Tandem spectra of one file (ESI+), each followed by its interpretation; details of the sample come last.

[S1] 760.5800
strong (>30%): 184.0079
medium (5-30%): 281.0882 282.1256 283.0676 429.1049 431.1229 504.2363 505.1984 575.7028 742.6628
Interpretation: Tentative composition C42H83NO8P+. A better scan would help confirm this. RT 42.5 min.

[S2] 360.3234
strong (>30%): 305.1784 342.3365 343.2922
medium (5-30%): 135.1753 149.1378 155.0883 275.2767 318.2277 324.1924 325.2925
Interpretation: The ion is C22H43NNaO+. This ion alone may not settle the call. RT 42.8 min.

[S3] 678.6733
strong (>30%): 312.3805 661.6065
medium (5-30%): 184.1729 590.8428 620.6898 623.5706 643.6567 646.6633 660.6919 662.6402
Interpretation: Tentative composition C44H88NO3+. A better scan would help confirm this. Much of the strong signal is not assigned to this ion. RT 42.1 min.

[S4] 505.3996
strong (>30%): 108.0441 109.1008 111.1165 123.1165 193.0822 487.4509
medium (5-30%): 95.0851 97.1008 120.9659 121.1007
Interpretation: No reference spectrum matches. Formula: undetermined. Low-mass fragments fit 123.1165 C9H15+, 121.1007 C9H13+, 111.1165 C8H15+, 109.1008 C8H13+, 97.1008 C7H13+, 95.0851 C7H11+. RT 47.0 min.

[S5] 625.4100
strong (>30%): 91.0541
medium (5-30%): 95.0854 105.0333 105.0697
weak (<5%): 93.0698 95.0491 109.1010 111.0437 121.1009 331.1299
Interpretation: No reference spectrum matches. Ranked ion formulas (unconfirmed): C38H57O7+ 0.27. Low-mass fragments fit 105.0697 C8H9+, 95.0854 C7H11+, 91.0541 C7H7+. RT 46.9 min.

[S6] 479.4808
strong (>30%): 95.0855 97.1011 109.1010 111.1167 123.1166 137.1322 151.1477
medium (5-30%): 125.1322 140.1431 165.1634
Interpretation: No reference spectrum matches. Formula: undetermined. Low-mass fragments fit 165.1634 C12H21+, 151.1477 C11H19+, 140.1431 C9H18N+, 137.1322 C10H17+, 125.1322 C9H17+, 123.1166 C9H15+, 111.1167 C8H15+, 109.1010 C8H13+, 97.1011 C7H13+, 95.0855 C7H11+. RT 49.4 min.

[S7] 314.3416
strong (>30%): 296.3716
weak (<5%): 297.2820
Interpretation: Tentative composition C20H44NO+. A better scan would help confirm this. RT 45.3 min.

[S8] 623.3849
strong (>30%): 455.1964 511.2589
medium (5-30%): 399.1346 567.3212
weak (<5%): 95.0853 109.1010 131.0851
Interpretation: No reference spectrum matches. Ranked ion formulas (unconfirmed): C38H56O5P+ 0.19. Neutral losses: C4H8 to 567.3212. RT 46.5 min.

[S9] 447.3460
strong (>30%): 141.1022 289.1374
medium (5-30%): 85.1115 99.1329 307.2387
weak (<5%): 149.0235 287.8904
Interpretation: Tentative composition C28H47O4+. A better scan would help confirm this. Much of the strong signal is not assigned to this ion. RT 49.4 min.

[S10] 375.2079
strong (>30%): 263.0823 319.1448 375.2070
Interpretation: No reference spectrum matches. Ranked ion formulas (unconfirmed): C22H32O3P+ 0.20; C23H32ClO2+ 0.12; C24H27N2O2+ 0.08. Neutral losses: C4H8 to 319.1448. RT 43.9 min.

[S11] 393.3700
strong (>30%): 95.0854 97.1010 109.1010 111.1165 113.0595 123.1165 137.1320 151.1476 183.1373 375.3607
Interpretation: Tentative composition C26H49O2+. Estimated probability 0.82. RT 46.9 min.
Peak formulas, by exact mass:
  95.0854 C7H11+
  97.1010 C7H13+
  109.1010 C8H13+
  111.1165 C8H15+
  113.0595 C6H9O2+
  123.1165 C9H15+
  137.1320 C10H17+
  151.1476 C11H19+
  183.1373 C11H19O2+
  375.3607 C26H47O+ loss of H2O

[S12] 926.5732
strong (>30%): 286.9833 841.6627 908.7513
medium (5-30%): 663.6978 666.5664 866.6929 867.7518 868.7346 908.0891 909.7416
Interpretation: Tentatively the lipid PI 40:7 (C49H81O13P, [M+NH4]+). Much of the strong signal is not assigned to this ion. RT 46.5 min.

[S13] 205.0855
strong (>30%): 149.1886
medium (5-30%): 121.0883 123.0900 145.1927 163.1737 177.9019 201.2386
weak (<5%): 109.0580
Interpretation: Tentative composition C12H13O3+. A better scan would help confirm this. Much of the strong signal is not assigned to this ion. RT 49.3 min.

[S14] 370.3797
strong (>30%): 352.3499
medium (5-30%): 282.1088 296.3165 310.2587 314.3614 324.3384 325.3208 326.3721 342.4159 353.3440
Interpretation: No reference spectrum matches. Formula: undetermined. Neutral losses: C2H7N to 325.3208, C2H6O to 324.3384. RT 41.6 min.

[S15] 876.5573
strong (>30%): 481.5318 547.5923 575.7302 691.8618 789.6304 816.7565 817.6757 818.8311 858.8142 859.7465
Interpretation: Tentative composition C45H83NO13P+. Much of the strong signal is not assigned to this ion. RT 47.5 min.

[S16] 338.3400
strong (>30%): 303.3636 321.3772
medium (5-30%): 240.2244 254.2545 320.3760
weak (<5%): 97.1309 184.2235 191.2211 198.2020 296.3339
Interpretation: Tentative composition C22H44NO+. A better scan would help confirm this. Much of the strong signal is not assigned to this ion. RT 45.8 min.

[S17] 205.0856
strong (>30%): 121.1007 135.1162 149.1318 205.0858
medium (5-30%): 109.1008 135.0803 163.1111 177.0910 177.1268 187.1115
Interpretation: The ion is C12H13O3+. RT 42.7 min.

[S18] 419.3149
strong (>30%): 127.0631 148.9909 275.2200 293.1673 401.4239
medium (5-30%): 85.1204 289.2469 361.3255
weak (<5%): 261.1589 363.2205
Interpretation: Tentative composition C26H43O4+. RT 45.9 min.

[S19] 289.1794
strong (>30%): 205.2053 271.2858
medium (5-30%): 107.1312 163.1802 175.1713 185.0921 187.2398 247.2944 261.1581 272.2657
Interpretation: Tentative composition C18H25O3+. A better scan would help confirm this. RT 48.8 min.

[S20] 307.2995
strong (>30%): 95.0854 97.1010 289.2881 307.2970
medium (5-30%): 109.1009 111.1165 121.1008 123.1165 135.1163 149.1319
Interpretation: The ion is C21H39O+. Estimated probability 1.00. RT 43.2 min.
Peak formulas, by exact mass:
  95.0854 C7H11+
  97.1010 C7H13+
  109.1009 C8H13+
  111.1165 C8H15+
  121.1008 C9H13+
  123.1165 C9H15+
  135.1163 C10H15+
  149.1319 C11H17+
  289.2881 C21H37+ loss of H2O
  307.2970 C21H39O+ precursor

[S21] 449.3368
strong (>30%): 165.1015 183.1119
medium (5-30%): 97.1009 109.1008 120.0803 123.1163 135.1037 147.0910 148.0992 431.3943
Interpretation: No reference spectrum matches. Ranked ion formulas (unconfirmed): C26H45N2O4+ 0.49. Low-mass fragments fit 147.0910 C9H11N2+, 123.1163 C9H15+, 120.0803 C8H10N+, 109.1008 C8H13+, 97.1009 C7H13+. RT 42.4 min.

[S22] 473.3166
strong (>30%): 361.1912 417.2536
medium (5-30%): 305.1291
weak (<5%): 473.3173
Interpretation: Likely formula C29H45O3P ([M+H]+, ion C29H46O3P+). Likely class: Benzene and substituted derivatives. Estimated probability 0.70. RT 42.2 min.
Peak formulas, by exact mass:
  305.1291 C17H22O3P+
  361.1912 C21H30O3P+
  417.2536 C25H38O3P+ loss of C4H8
  473.3173 C29H46O3P+ precursor
Candidates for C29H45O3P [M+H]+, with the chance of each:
  CC(C)(C)c1ccc(OP(C)(=O)Oc2ccc(C(C)(C)C)cc2C(C)(C)C)c(C(C)(C)C)c1 (0.30)
  bis(2,4-ditert-butylphenyl) methyl phosphite, COP(Oc1ccc(C(C)(C)C)cc1C(C)(C)C)Oc1ccc(C(C)(C)C)cc1C(C)(C)C (0.11)
  Cc1cc(C(C)(C)C)c(OP(O)Oc2ccc(C(C)(C)C)cc2C(C)(C)C)c(C(C)(C)C)c1 (0.04)
  Cc1cc(C(C)(C)C)cc(C(C)(C)C)c1OP(O)Oc1ccc(C(C)(C)C)cc1C(C)(C)C (0.03)
  something else (0.52)

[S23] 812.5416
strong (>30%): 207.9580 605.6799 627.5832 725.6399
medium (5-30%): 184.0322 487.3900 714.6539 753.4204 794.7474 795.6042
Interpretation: Tentative composition C44H79NO10P+. RT 43.3 min.

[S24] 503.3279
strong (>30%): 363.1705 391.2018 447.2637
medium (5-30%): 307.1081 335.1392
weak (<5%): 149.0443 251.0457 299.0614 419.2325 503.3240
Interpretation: [M+H]+ of C30H47O4P; a weak lead is bis(2,4-ditert-butylphenyl) ethyl phosphate, CCOP(=O)(Oc1ccc(C(C)(C)C)cc1C(C)(C)C)Oc1ccc(C(C)(C)C)cc1C(C)(C)C or something close to it. Likely class: Organic phosphoric acids and derivatives. Estimated probability 0.51. RT 45.1 min.
Peak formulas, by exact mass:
  307.1081 C16H20O4P+
  335.1392 C18H24O4P+
  363.1705 C20H28O4P+
  391.2018 C22H32O4P+
  419.2325 C24H36O4P+ loss of C6H12
  447.2637 C26H40O4P+ loss of C4H8
  503.3240 C30H48O4P+ precursor
Candidates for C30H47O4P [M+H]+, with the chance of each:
  bis(2,4-ditert-butylphenyl) ethyl phosphate, CCOP(=O)(Oc1ccc(C(C)(C)C)cc1C(C)(C)C)Oc1ccc(C(C)(C)C)cc1C(C)(C)C (0.38)
  something else (0.62)

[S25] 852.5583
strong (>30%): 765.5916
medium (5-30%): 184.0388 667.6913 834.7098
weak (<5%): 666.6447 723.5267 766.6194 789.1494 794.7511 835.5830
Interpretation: Tentative composition C43H83NO13P+. RT 48.0 min.

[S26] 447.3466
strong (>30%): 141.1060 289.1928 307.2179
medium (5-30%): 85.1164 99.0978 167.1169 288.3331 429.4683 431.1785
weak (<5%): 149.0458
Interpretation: Tentative composition C28H47O4+. A better scan would help confirm this. Much of the strong signal is not assigned to this ion. RT 47.3 min.

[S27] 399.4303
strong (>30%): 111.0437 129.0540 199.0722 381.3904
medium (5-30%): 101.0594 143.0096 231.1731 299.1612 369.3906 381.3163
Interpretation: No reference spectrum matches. Formula: undetermined. RT 41.7 min.

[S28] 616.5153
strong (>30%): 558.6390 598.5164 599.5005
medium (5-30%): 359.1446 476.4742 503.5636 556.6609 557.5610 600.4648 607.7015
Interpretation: Reads as inorganic or metal-containing ion. Estimated probability 0.65. RT 44.5 min.

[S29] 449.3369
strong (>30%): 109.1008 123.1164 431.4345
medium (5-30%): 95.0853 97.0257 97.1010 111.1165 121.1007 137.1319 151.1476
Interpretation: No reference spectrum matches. Formula: undetermined. Low-mass fragments fit 151.1476 C11H19+, 137.1319 C10H17+, 123.1164 C9H15+, 121.1007 C9H13+, 111.1165 C8H15+, 109.1008 C8H13+, 97.1010 C7H13+, 95.0853 C7H11+. RT 46.2 min.

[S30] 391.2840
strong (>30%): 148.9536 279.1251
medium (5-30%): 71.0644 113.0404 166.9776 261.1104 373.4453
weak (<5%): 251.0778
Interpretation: Tentative composition C24H39O4+. A better scan would help confirm this. Much of the strong signal is not assigned to this ion. RT 48.8 min.

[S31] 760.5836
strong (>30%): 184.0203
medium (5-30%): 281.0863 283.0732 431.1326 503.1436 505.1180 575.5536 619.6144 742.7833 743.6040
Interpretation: The ion is C42H83NO8P+. RT 46.4 min.

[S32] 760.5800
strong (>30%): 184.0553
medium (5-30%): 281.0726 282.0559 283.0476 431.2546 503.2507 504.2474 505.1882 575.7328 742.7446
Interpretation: Tentative composition C42H83NO8P+. A better scan would help confirm this. Much of the strong signal is not assigned to this ion. RT 44.2 min.

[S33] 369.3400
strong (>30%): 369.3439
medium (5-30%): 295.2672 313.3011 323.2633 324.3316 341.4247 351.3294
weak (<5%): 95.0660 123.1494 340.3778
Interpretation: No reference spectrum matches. Formula: undetermined. Neutral losses: H2O to 351.3294. RT 42.1 min.

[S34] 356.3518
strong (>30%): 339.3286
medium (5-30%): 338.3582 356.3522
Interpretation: The ion is C22H46NO2+. RT 47.4 min.

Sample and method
Organism: Homo sapiens
Mass spectrometer: LTQ Orbitrap Velos
This injection: time: 24 h; treatment: icMERS-CoV infection; material: primary lung fibroblasts; method: lipidomics LC-MS/MS, HSST3 column, positive mode
Data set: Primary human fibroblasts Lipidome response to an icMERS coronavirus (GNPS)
